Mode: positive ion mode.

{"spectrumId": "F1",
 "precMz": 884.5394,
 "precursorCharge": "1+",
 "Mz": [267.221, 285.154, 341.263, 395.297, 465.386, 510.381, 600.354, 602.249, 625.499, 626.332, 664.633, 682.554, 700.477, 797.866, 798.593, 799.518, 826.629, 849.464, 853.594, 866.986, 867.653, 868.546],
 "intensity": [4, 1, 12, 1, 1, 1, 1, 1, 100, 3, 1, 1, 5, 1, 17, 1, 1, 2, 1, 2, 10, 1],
 "assignment": ["", "", "", "", "", "", "", "", "C44H65O2+", "", "", "", "", "", "", "", "", "", "", "", "", ""]}
Call: Best ion formula, uncertain: C50H79NO10P+. A better scan would help confirm this. Elutes at 2079 s.

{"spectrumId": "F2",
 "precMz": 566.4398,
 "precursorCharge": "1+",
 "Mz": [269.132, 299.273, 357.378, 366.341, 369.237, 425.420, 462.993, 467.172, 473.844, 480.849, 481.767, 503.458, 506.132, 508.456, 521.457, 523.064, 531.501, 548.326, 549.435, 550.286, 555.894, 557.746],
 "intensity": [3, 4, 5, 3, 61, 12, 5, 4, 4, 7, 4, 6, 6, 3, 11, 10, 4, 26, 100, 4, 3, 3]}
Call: Best ion formula, uncertain: C33H60NO6+. Elutes at 2066 s.

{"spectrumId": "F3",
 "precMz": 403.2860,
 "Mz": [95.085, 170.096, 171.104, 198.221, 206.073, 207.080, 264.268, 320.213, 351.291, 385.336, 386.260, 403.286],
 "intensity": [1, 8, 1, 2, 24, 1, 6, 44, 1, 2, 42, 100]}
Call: Losses from the precursor: NH3 to 386.260. Tentative formulas, best first: C25H40ClN2+ 0.50. If right, neutral C25H39ClN2, [M+H]+. Under C25H40ClN2+: main product ions: 386.260 C25H37ClN+, 320.213 C20H31ClN+, 264.268 C18H34N+, 206.073 C12H13ClN+, 198.221 C13H28N+, 170.096 C12H12N+. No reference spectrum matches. Elutes at 2058 s.

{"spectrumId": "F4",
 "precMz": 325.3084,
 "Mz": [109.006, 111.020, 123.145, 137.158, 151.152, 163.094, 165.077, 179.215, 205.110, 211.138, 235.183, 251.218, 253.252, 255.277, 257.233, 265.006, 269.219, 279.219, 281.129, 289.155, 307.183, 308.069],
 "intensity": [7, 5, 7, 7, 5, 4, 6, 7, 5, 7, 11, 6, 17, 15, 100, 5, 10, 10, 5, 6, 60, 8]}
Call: Best ion formula, uncertain: C21H41O2+. A better scan would help confirm this. Much of the strong signal is not assigned to this ion. Elutes at 2039 s.

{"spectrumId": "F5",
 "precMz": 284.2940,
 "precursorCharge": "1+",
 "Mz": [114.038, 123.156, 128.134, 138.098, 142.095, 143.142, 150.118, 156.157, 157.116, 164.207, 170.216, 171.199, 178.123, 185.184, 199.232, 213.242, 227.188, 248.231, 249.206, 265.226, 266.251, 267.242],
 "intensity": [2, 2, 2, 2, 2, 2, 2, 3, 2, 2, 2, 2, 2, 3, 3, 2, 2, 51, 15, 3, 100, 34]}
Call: Best ion formula, uncertain: C18H38NO+. Much of the strong signal is not assigned to this ion. Elutes at 2092 s.

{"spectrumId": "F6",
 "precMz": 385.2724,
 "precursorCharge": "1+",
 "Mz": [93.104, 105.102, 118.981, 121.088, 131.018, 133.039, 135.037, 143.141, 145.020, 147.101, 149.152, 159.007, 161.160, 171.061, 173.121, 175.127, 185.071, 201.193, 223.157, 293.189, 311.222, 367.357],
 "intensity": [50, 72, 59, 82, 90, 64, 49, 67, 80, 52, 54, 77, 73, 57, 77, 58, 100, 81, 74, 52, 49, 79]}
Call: Fragments with one fitting formula: 147.101 C7H15O3+, 105.102 C4H13N2O+. No formula scored well. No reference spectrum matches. Elutes at 2087 s.

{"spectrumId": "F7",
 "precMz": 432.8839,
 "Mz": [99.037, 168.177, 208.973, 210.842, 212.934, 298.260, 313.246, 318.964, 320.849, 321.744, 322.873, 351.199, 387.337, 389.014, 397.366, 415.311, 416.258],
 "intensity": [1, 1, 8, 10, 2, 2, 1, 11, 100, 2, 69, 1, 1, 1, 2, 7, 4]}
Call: Likely inorganic or metal-containing ion. A better scan would help confirm this. Elutes at 2067 s.

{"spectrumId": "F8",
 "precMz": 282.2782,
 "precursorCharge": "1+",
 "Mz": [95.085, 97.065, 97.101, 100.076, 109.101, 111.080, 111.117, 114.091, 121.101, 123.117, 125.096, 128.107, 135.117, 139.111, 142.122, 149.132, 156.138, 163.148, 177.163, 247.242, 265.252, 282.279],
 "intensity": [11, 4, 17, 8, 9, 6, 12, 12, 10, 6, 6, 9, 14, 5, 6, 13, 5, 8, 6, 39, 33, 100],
 "assignment": ["C7H11+", "C6H9O+", "C7H13+", "C5H10NO+", "C8H13+", "C7H11O+", "C8H15+", "C6H12NO+", "C9H13+", "C9H15+", "C8H13O+", "C7H14NO+", "C10H15+", "C9H15O+", "C8H16NO+", "C11H17+", "C9H18NO+", "", "", "C18H31+ loss of H2O + NH3", "C18H33O+ loss of NH3", "precursor"]}
Call: Tentatively the lipid FA 18:1 amide (C18H35NO, [M+H]+). Elutes at 2018 s.

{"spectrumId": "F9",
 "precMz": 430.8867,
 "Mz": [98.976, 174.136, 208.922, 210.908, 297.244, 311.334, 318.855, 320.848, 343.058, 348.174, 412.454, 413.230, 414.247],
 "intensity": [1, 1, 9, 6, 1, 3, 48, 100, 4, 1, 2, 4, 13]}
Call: Likely inorganic or metal-containing ion. A better scan would help confirm this. Elutes at 2022 s.

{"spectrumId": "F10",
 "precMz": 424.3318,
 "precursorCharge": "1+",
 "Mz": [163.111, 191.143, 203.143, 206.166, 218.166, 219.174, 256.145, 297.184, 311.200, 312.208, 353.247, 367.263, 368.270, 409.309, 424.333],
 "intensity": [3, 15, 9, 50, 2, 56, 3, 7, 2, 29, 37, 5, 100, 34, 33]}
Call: Losses from the precursor: C4H8 to 368.270. Tentative formulas, best first: C27H42N3O+ 0.21; C25H47NO2P+ 0.16. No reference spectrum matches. Elutes at 2012 s.

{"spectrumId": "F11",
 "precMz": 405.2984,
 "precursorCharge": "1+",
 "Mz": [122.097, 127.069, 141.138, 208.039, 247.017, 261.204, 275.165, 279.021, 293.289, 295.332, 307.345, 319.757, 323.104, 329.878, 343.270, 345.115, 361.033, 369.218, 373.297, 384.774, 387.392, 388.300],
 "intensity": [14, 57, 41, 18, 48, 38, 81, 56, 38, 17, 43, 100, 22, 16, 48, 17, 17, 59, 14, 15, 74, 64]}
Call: Best ion formula, uncertain: C25H41O4+. A better scan would help confirm this. Elutes at 2015 s.

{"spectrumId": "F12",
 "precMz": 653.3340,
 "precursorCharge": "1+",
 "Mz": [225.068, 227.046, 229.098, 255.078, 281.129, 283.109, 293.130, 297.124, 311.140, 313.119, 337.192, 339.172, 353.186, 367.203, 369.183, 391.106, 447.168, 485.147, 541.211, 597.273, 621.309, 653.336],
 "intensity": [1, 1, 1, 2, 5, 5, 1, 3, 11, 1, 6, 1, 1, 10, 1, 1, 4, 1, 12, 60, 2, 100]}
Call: Losses from the precursor: C4H8 to 597.273. Tentative formulas, best first: C34H55O8P2+ 0.23. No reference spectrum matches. Elutes at 2018 s.

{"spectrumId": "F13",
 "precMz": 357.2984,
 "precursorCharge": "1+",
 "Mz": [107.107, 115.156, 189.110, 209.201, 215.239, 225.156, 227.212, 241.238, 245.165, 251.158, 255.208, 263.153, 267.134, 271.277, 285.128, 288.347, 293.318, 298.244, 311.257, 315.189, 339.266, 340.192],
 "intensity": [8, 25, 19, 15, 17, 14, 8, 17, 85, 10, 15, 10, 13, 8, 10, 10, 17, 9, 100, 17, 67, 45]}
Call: Best ion formula, uncertain: C21H41O4+. Much of the strong signal is not assigned to this ion. Elutes at 2007 s.

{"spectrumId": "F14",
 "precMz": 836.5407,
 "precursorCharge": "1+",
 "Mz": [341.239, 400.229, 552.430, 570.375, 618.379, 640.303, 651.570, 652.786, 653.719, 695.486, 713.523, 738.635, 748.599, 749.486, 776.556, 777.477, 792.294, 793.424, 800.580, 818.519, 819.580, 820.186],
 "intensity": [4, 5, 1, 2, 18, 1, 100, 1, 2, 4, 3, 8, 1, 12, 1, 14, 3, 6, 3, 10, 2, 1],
 "assignment": ["", "", "", "", "", "", "C44H75O3+", "", "", "", "", "", "", "", "", "", "", "", "", "", "", ""]}
Call: Ion formula C46H79NO10P+; adduct and structure open. Likely class: Glycerophospholipids. A better scan would help confirm this. Elutes at 2010 s.

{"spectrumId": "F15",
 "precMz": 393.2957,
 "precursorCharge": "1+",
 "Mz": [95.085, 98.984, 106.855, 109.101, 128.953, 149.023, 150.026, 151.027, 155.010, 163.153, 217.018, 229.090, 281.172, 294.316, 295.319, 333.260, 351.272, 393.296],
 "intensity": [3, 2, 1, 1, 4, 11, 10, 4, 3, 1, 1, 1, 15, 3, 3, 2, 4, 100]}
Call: [M+Na]+ of C22H42O4; best candidate, uncertain: Di(2-ethylhexyl) adipate, CCCCC(CC)COC(=O)CCCCC(=O)OCC(CC)CCCC. Elutes at 1972 s.

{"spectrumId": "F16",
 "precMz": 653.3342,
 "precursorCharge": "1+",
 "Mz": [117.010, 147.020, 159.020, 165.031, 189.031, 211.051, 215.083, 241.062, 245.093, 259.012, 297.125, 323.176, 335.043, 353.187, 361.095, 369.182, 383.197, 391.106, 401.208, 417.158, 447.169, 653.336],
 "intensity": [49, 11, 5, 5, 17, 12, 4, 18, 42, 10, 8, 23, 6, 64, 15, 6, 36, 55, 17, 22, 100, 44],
 "assignment": ["", "C5H8O3P+", "C6H8O3P+", "C5H10O4P+", "C7H10O4P+", "C10H12O3P+", "C10H16O3P+", "C11H14O4P+", "C11H18O4P+", "C6H13O7P2+", "C15H22O4P+", "C18H28O3P+", "C12H17O7P2+", "C19H30O4P+", "C15H23O6P2+", "C19H30O5P+", "C20H32O5P+", "C16H25O7P2+", "", "C19H31O6P2+", "C20H33O7P2+", "precursor"]}
Call: Best ion formula, uncertain: C34H55O8P2+. Elutes at 2086 s.

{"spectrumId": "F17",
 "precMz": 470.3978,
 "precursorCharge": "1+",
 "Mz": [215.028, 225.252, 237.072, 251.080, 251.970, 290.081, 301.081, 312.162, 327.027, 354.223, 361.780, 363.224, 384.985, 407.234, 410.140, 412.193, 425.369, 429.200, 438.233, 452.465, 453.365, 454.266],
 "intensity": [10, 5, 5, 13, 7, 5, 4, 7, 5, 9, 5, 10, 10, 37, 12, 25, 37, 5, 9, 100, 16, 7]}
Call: Best ion formula, uncertain: C31H52NO2+. A better scan would help confirm this. Much of the strong signal is not assigned to this ion. Elutes at 2004 s.

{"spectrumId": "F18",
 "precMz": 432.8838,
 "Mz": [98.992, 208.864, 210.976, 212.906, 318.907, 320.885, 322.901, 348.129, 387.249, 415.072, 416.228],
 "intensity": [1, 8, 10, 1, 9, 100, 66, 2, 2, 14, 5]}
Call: Likely inorganic or metal-containing ion. A better scan would help confirm this. Elutes at 2000 s.

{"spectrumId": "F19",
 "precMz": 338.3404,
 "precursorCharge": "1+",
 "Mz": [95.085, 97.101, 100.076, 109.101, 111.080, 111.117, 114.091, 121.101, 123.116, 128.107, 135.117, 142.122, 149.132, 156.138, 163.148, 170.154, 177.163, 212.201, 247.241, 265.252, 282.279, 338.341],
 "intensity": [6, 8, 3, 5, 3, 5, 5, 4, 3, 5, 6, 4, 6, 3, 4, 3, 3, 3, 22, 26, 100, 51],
 "assignment": ["C7H11+", "C7H13+", "", "C8H13+", "", "C8H15+", "C6H12NO+", "C9H13+", "", "C7H14NO+", "C10H15+", "", "C11H17+", "", "", "", "", "", "", "C18H33O+ loss of C4H11N", "C18H36NO+ loss of C4H8", "precursor"]}
Call: Likely formula C22H43NO ([M+H]+, ion C22H44NO+). Elutes at 1969 s.
Possible structures for C22H43NO [M+H]+ (probability): N-tert-butyloctadec-9-enamide, CCCCCCCCC=CCCCCCCCC(=O)NC(C)(C)C 0.12 | other 0.88

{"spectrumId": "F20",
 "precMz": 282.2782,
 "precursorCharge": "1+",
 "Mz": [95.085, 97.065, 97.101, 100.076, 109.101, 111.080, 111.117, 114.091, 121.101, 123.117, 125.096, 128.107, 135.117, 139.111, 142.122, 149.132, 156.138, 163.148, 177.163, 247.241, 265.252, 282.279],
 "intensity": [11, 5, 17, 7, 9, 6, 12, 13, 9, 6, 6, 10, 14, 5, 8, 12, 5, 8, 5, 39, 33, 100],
 "assignment": ["C7H11+", "C6H9O+", "C7H13+", "C5H10NO+", "C8H13+", "C7H11O+", "C8H15+", "C6H12NO+", "C9H13+", "C9H15+", "C8H13O+", "C7H14NO+", "C10H15+", "C9H15O+", "C8H16NO+", "C11H17+", "C9H18NO+", "", "", "C18H31+ loss of H2O + NH3", "C18H33O+ loss of NH3", "precursor"]}
Call: Tentatively the lipid FA 18:1 amide (C18H35NO, [M+H]+). Elutes at 2085 s.

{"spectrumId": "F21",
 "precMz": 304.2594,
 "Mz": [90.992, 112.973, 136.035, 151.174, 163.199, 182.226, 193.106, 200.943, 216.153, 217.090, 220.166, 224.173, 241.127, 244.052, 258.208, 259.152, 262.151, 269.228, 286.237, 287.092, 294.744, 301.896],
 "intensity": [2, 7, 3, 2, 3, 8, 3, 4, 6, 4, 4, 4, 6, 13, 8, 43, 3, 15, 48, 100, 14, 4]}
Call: Ion formula C18H35NNaO+; adduct and structure open. This ion alone may not settle the call. Elutes at 2050 s.

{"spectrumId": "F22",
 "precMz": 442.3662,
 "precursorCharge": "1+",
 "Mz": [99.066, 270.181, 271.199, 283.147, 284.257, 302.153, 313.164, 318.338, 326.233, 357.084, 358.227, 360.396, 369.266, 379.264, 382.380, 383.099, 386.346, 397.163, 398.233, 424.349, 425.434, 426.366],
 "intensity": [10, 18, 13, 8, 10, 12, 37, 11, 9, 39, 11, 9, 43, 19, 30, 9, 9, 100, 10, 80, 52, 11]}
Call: Best ion formula, uncertain: C29H48NO2+. A better scan would help confirm this. Much of the strong signal is not assigned to this ion. Elutes at 2003 s.

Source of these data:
Organism or sample type: Mus musculus
Instrument: LTQ Orbitrap Velos
This injection: treatment: wild-type West Nile virus; material: brain cortex; method: LC-MS/MS lipidomics, positive mode, C18 150 mm; extract: MPLEx chloroform/methanol, lipid phase; strain: C57BL/6J; time: 2 days
Data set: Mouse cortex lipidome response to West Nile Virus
Tags: omics, lipidomics, WNV
